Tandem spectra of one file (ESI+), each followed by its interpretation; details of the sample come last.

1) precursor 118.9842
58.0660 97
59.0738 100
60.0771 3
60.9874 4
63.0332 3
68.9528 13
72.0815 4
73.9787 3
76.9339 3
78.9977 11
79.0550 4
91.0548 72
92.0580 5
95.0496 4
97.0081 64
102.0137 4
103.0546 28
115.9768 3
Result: No confident match or formula. It comes off at 152 s. Energy setting: 55.

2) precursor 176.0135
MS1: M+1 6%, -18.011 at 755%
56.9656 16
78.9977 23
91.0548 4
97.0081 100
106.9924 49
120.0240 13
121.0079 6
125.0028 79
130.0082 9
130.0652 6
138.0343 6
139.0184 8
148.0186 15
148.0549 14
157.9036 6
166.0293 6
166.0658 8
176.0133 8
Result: Mass differences fit CO to 148.0186. It comes off at 150 s. Energy setting: 55.

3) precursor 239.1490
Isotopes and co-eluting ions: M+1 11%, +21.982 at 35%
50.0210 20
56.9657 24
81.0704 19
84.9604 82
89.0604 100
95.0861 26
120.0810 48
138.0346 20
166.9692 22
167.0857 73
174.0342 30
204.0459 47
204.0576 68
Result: Small ions: 120.0810 C8H10N+, 95.0861 C7H11+, 89.0604 C4H9O2+. Commonly read as 120.0810 (phenylalanine immonium), 89.0604 (polyethylene glycol unit), though other structures fit. It comes off at 148 s. Energy setting: 55.

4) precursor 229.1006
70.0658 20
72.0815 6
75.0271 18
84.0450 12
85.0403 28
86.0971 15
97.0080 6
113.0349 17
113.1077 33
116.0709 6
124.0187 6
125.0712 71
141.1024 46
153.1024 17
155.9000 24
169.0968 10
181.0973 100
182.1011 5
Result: Tentative composition C10H17N2O2S+. (p = 0.59) The spectrum may be mixed. It comes off at 149 s. Energy setting: 55.
Possible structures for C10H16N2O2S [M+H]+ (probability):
cyclo(methionylpropyl), CSCCC1NC(=O)C2CCCN2C1=O 22%
none of these 78%
Peak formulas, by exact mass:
181.0973 C9H13N2O2+
169.0968 C8H13N2O2+
153.1024 C8H13N2O+
141.1024 C7H13N2O+
125.0712 C6H9N2O+
116.0709 C5H10NO2+
113.1077 C6H13N2+
113.0349 C4H5N2O2+
86.0971 C5H12N+
85.0403 C3H5N2O+
84.0450 C4H6NO+
75.0271 C3H7S+
72.0815 C4H10N+
70.0658 C4H8N+

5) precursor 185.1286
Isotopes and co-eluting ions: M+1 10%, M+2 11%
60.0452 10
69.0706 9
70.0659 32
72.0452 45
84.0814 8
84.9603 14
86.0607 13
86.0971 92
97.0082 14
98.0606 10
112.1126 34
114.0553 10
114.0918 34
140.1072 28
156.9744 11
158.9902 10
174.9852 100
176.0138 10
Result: Ion formula C9H17N2O2+; adduct and structure open. Likely class: Carboxylic acids and derivatives. (p = 0.98). It comes off at 151 s. Energy setting: 55.
Possible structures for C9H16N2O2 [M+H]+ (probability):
3-methyl-6-(2-methylpropyl)piperazine-2,5-dione, CC(C)CC1NC(=O)C(C)NC1=O 18%
none of these 82%
Peak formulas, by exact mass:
140.1072 C8H14NO+
114.0918 C6H12NO+
114.0553 C5H8NO2+
112.1126 C7H14N+
98.0606 C5H8NO+
86.0971 C5H12N+
86.0607 C4H8NO+
84.0814 C5H10N+
72.0452 C3H6NO+
70.0659 C4H8N+
69.0706 C5H9+
60.0452 C2H6NO+

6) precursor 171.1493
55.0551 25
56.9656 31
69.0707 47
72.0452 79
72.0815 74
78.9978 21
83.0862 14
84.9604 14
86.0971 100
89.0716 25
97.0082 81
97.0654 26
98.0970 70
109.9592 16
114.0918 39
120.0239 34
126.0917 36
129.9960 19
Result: C9H19N2O+; most likely C9H18N2O as [M+H]+. No structure assigned. (p = 0.88) The spectrum may be mixed. It comes off at 150 s. Energy setting: 55.
Peak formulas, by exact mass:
126.0917 C7H12NO+
114.0918 C6H12NO+
98.0970 C6H12N+
97.0654 C6H9O+
89.0716 C3H9N2O+
86.0971 C5H12N+
83.0862 C6H11+
72.0815 C4H10N+
72.0452 C3H6NO+
69.0707 C5H9+
55.0551 C4H7+

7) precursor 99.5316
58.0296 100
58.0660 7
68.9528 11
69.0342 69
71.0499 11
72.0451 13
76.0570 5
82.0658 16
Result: Unassigned. The spectrum may be mixed. It comes off at 152 s. Energy setting: 55.

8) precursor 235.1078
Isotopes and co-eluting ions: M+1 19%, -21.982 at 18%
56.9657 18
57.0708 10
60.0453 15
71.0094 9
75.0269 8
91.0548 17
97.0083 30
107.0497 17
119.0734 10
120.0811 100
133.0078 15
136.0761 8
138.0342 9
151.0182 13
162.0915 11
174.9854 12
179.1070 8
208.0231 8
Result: C12H15N2O3+; most likely C12H14N2O3 as [M+H]+. No structure assigned. Likely class: Carboxylic acids and derivatives. (p = 0.84). It comes off at 150 s. Energy setting: 55.
Possible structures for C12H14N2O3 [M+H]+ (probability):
CYCLO(-PHE-SER), O=C1NC(Cc2ccccc2)C(=O)NC1CO 53%
none of these 47%
Peak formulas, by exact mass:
179.1070 C11H15O2+
162.0915 C10H12NO+
136.0761 C8H10NO+
120.0811 C8H10N+
107.0497 C7H7O+
91.0548 C7H7+
60.0453 C2H6NO+
57.0708 C4H9+

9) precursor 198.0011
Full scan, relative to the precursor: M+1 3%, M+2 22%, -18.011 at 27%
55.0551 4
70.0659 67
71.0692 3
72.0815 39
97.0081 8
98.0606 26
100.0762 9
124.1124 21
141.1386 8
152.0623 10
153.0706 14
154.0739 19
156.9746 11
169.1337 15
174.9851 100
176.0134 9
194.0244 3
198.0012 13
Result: Unassigned. It comes off at 150 s. Energy setting: 55.

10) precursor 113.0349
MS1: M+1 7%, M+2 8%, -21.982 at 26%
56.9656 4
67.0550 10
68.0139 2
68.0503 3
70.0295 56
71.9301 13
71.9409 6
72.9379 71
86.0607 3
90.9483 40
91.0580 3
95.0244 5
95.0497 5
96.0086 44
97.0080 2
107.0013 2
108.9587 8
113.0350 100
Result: Likely Uracil, O=c1cc[nH]c(=O)[nH]1 (C4H4N2O2, [M+H]+). It comes off at 150 s. Energy setting: 55.

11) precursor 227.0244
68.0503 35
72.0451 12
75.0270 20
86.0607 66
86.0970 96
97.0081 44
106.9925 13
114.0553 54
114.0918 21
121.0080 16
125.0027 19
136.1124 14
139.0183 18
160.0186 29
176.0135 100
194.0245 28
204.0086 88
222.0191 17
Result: Small ions: 72.0451 C3H6NO+. The spectrum may be mixed. It comes off at 150 s. Energy setting: 55.

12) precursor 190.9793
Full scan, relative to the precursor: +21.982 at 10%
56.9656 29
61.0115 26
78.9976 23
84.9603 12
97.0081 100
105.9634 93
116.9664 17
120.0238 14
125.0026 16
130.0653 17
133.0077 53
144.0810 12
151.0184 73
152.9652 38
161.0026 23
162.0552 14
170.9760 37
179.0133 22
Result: Likely inorganic or metal-containing ion. This scan alone may not settle the call. (p = 0.78). It comes off at 149 s. Energy setting: 55.

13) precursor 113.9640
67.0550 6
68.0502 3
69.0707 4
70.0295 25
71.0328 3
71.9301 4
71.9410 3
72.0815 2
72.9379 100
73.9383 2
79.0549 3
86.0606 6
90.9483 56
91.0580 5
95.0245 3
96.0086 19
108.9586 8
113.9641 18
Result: Unknown. It comes off at 152 s. Energy setting: 55.

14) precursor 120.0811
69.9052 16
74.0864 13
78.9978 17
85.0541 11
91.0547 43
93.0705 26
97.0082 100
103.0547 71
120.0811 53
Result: Ion formula C8H10N+; adduct and structure open. May be an in-source fragment. The spectrum may be mixed. It comes off at 150 s. Energy setting: 55.

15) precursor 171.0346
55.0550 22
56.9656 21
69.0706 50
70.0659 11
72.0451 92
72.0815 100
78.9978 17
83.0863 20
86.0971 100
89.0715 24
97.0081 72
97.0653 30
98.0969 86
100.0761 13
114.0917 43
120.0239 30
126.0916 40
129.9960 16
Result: Small ions: 97.0653 C6H9O+. The spectrum may be mixed. It comes off at 149 s. Energy setting: 55.

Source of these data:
Source: Bacteroides thetaiotaomicron
Instrument: Thermo Q-Exactive HF
Preparation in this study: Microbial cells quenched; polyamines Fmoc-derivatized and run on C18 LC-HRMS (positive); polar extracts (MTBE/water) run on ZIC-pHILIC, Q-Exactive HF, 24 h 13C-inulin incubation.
Run details: time: 24 h; treatment: 13C-labelled inulin tracer; strain: ATCC 29148; method: Fmoc-derivatization-LC-HRMS; material: microbial cells
Project: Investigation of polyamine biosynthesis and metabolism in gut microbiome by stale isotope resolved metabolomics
